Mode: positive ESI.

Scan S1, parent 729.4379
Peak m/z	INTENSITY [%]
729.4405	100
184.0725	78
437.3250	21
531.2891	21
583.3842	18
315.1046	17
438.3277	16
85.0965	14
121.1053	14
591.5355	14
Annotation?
Mass differences fit C6H10O4 to 583.3842. No formula scored well. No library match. Eluted at 8.2 min.

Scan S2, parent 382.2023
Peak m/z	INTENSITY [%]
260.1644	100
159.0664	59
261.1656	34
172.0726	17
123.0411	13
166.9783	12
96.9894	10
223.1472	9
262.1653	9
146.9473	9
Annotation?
Best ion formula, uncertain: C23H28NO4+. Confidence 0.63. Eluted at 5.8 min.
Peak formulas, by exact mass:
  m/z 260.1644 C16H22NO2+
  m/z 223.1472 C17H19+
  m/z 159.0664 C7H11O4+

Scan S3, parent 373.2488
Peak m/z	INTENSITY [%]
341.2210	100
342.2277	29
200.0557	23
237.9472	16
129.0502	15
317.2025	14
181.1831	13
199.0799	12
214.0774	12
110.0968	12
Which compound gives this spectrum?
Best ion formula, uncertain: C22H33N2O3+. Confidence 0.63. Eluted at 6.7 min.
Peak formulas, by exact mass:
  m/z 341.2210 C21H29N2O2+
  m/z 110.0968 C7H12N+

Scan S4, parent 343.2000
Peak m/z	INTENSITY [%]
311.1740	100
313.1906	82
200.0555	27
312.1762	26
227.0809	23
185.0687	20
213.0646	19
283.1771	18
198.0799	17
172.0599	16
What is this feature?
Mass differences fit CH2O to 313.1906, CH4O to 311.1740, C2H4O2 to 283.1771. No formula scored well. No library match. Eluted at 6.0 min.

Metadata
Study organism: Homo sapiens
Acquired on: maXis
Preparation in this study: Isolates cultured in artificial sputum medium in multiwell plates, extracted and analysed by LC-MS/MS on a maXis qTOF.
Medium: artificial sputum medium
Material: culture
Dataset: CF Strains ASM Media
